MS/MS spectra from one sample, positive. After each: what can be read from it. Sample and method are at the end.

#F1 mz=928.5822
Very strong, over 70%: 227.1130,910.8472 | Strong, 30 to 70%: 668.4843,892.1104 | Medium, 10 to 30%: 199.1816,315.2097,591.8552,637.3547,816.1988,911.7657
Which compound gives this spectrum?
Best ion formula, uncertain: C49H87NO13P+. This scan alone may not settle the call. Much of the strong signal is not assigned to this ion. tR 25.7 min.

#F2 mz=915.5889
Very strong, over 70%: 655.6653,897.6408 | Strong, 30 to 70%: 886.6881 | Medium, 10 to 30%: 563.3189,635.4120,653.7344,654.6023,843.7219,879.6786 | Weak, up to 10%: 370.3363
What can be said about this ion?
Best ion formula, uncertain: C49H88O13P+. This scan alone may not settle the call. Much of the strong signal is not assigned to this ion. tR 27.0 min.

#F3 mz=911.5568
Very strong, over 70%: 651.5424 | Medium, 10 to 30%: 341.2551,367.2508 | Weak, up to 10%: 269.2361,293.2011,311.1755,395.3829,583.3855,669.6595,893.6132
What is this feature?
Tentatively the lipid PI 40:6 (C49H83O13P, [M+H]+). This scan alone may not settle the call. (p = 0.67). tR 25.8 min.

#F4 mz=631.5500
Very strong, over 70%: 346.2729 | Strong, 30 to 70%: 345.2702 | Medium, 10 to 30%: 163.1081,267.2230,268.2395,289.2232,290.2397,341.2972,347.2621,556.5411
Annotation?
No confident match or formula. tR 27.0 min.

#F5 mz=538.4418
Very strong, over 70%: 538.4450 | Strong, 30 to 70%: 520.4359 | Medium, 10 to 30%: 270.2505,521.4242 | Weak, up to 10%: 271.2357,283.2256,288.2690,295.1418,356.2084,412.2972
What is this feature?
Best ion formula, uncertain: C32H60NO5+. tR 26.8 min.

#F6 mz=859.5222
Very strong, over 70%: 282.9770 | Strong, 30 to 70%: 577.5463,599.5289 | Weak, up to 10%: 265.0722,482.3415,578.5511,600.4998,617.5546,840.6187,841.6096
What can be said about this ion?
Best ion formula, uncertain: C43H81NaO13P+. This scan alone may not settle the call. tR 25.7 min.

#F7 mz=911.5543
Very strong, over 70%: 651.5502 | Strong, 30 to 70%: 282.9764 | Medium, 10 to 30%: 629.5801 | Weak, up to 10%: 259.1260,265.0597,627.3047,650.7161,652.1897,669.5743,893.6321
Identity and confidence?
Likely the lipid PI 38:3 (C47H85O13P, [M+Na]+). This scan alone may not settle the call. (p = 0.75). tR 27.2 min.

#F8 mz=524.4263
Very strong, over 70%: 506.4173 [C31H56NO4+ loss of H2O] | Strong, 30 to 70%: 270.2422 | Medium, 10 to 30%: 507.4405 | Weak, up to 10%: 184.0060,195.0607,254.1942,265.1458,281.1357 [C15H21O5+],339.9030,342.1736
What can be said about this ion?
Best ion formula, uncertain: C31H58NO5+. This scan alone may not settle the call. (p = 0.75). tR 26.2 min.

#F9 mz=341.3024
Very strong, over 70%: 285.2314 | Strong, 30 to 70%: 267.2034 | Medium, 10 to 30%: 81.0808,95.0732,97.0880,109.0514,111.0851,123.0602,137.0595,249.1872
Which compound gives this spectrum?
Best ion formula, uncertain: C21H41O3+. This scan alone may not settle the call. Much of the strong signal is not assigned to this ion. tR 25.8 min.

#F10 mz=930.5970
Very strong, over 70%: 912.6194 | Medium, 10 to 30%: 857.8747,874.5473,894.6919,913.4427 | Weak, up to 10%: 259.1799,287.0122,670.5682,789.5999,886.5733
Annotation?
Best ion formula, uncertain: C49H89NO13P+. This scan alone may not settle the call. Much of the strong signal is not assigned to this ion. tR 26.8 min.

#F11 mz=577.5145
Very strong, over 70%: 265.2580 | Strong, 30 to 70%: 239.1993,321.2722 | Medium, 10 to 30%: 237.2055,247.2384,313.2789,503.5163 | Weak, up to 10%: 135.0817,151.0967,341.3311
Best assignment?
Best ion formula, uncertain: C37H69O4+. tR 26.5 min.

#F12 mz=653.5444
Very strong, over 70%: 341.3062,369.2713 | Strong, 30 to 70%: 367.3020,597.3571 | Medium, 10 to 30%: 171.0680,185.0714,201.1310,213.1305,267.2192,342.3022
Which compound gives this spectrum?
Composition C43H73O4+; not identified further. This scan alone may not settle the call. Much of the strong signal is not assigned to this ion. tR 26.8 min.

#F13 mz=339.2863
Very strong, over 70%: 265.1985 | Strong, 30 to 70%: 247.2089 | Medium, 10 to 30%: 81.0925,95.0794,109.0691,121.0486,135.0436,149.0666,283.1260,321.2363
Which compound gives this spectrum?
Best ion formula, uncertain: C21H39O3+. This scan alone may not settle the call. Much of the strong signal is not assigned to this ion. tR 25.6 min.

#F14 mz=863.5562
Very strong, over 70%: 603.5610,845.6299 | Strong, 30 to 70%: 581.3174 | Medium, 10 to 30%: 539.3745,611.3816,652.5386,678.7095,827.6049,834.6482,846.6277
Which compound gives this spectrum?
Best ion formula, uncertain: C45H84O13P+. This scan alone may not settle the call. tR 25.8 min.

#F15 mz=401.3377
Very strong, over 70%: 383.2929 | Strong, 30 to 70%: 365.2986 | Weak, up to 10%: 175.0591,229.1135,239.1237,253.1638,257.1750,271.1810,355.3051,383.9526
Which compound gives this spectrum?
Composition C27H45O2+; not identified further. This scan alone may not settle the call. Much of the strong signal is not assigned to this ion. tR 26.1 min.

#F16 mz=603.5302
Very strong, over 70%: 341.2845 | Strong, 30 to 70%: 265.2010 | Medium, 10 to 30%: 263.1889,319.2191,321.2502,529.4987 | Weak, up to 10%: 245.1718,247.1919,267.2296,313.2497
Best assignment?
Best ion formula, uncertain: C39H71O4+. Much of the strong signal is not assigned to this ion. tR 27.1 min.

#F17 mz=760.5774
Very strong, over 70%: 184.0374 [C11H6NO2+] | Strong, 30 to 70%: 575.5140,743.5723 | Medium, 10 to 30%: 700.5621 [C40H79NO6P+ loss of C2H4O2] | Weak, up to 10%: 286.2628,496.3411,576.1223,606.5873,617.4337,742.5380
Identity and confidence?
Composition C42H83NO8P+; not identified further. Likely class: Glycerophospholipids. (p = 0.95). tR 25.7 min.

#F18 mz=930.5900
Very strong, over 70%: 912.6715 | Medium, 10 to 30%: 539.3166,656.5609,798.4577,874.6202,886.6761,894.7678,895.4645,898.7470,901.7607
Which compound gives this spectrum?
Best ion formula, uncertain: C49H87NO13P+. The selected precursor is its M+2 isotope peak. tR 25.8 min.

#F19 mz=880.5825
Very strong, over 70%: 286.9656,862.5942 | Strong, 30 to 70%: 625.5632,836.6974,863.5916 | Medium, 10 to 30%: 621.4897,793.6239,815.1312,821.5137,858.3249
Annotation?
Best ion formula, uncertain: C45H87NO13P+. Another ion of the same compound would help confirm this. tR 25.7 min.

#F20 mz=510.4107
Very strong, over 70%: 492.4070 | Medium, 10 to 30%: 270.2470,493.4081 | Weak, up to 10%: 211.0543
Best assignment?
Best ion formula, uncertain: C30H56NO5+. This scan alone may not settle the call. tR 26.2 min.

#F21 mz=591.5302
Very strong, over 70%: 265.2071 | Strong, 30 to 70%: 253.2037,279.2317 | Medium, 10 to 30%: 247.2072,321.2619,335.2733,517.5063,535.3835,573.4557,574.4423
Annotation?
Composition C38H71O4+; not identified further. This scan alone may not settle the call. tR 26.8 min.

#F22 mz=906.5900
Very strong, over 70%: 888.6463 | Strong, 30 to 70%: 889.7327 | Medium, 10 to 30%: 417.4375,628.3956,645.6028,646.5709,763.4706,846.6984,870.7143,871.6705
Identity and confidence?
Best ion formula, uncertain: C47H87NO13P+. The selected precursor is its M+2 isotope peak. tR 26.0 min.

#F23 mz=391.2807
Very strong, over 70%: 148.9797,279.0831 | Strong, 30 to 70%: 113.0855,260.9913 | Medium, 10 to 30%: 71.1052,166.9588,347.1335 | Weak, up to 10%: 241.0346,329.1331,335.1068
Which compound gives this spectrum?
Best ion formula, uncertain: C24H39O4+. This scan alone may not settle the call. Much of the strong signal is not assigned to this ion. tR 25.9 min.

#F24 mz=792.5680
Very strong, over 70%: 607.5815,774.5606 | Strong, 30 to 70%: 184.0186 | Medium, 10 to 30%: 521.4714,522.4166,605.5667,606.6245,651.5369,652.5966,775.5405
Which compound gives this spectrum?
Best ion formula, uncertain: C42H83NO10P+. This scan alone may not settle the call. tR 26.3 min.

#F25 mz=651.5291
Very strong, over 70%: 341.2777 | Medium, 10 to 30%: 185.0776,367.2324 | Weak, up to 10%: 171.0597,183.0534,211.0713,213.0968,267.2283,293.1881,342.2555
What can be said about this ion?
Composition C43H71O4+; not identified further. This scan alone may not settle the call. Much of the strong signal is not assigned to this ion. tR 25.7 min.

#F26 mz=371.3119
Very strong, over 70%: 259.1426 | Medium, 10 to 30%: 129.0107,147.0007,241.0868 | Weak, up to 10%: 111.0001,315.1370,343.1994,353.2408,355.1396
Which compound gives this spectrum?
Best ion formula, uncertain: C22H43O4+. This scan alone may not settle the call. Much of the strong signal is not assigned to this ion. tR 26.4 min.

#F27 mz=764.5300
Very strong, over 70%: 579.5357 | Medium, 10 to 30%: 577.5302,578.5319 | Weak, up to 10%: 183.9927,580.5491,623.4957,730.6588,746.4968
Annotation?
Best ion formula, uncertain: C40H77NO10P+. The selected precursor is its M+2 isotope peak. tR 26.7 min.

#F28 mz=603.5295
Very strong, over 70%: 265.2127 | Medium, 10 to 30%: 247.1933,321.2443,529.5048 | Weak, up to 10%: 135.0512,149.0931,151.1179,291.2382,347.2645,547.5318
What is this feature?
Best ion formula, uncertain: C39H71O4+. tR 26.0 min.

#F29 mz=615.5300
Very strong, over 70%: 341.3020 [C21H41O3+] | Strong, 30 to 70%: 91.0536 [C7H7+],93.0692 [C7H9+],95.0848 [C7H11+],109.1003 [C8H13+],615.5301 [C40H71O4+ (precursor)] | Medium, 10 to 30%: 107.0846 [C8H11+],121.1001 [C9H13+],123.1159 [C9H15+],327.2864 [C20H39O3+]
What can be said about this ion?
Best ion formula, uncertain: C40H71O4+. Likely class: Glycerolipids. (p = 0.87). tR 26.7 min.

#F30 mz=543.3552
Very strong, over 70%: 431.2312 [C25H36O4P+ loss of C8H16],487.2935 [C29H44O4P+ loss of C4H8] | Medium, 10 to 30%: 225.0657 [C11H14O3P+],281.1280 [C15H22O3P+],543.3558 [C33H52O4P+ (precursor)] | Weak, up to 10%: 291.1123,347.1745 [C20H28O3P+ loss of C13H24O],375.1689 [C21H28O4P+ loss of C12H24],403.2373
Annotation?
Ion C33H52O4P+, likely [M+H]+ of C33H51O4P; structure open. (p = 0.90). tR 26.3 min.

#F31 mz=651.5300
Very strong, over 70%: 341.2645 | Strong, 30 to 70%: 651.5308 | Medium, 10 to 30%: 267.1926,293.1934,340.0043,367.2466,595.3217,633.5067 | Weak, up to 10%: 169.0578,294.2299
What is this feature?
Composition C43H71O4+; not identified further. This scan alone may not settle the call. Much of the strong signal is not assigned to this ion. tR 26.9 min.

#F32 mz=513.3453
Very strong, over 70%: 457.2832 [C28H42O3P+ loss of C4H8] | Strong, 30 to 70%: 401.2207 [C24H34O3P+ loss of C8H16] | Medium, 10 to 30%: 345.1588 [C20H26O3P+ loss of C12H24] | Weak, up to 10%: 270.2773,494.4084,513.3453 [C32H50O3P+ (precursor)]
What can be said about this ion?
Best ion formula, uncertain: C32H50O3P+. (p = 0.72). tR 26.7 min.
Chance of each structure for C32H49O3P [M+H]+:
CC(C)COp1oc2c(C(C)(C)C)cc(C(C)(C)C)cc2c2cc(C(C)(C)C)cc(C(C)(C)C)c2o1 (12%)
CCCCOp1oc2c(C(C)(C)C)cc(C(C)(C)C)cc2c2cc(C(C)(C)C)cc(C(C)(C)C)c2o1 (in silico) (8%)
CC(C)COp1oc2c(CC(C)C)cc(CC(C)C)cc2c2cc(CC(C)C)cc(CC(C)C)c2o1 (4%)
other (76%)

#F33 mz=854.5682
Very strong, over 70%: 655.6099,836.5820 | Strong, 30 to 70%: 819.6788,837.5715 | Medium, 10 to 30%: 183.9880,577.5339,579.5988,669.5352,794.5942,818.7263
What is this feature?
Best ion formula, uncertain: C43H85NO13P+. This scan alone may not settle the call. tR 25.5 min.

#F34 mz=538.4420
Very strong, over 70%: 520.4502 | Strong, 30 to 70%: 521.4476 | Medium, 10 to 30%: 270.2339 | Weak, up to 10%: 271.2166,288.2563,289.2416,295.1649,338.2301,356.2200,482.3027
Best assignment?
Best ion formula, uncertain: C32H60NO5+. This scan alone may not settle the call. tR 25.8 min.

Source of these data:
Organism or sample type: Homo sapiens
Mass spectrometer: LTQ Orbitrap Velos
Preparation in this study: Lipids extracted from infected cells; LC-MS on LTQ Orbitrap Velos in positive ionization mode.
Time: 60 h post-infection
Strain: 2B4
Treatment: icSARS-CoV delta ORF6 mutant infection
Method: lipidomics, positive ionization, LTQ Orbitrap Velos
Dose: MOI 5
Material: cells
Dataset: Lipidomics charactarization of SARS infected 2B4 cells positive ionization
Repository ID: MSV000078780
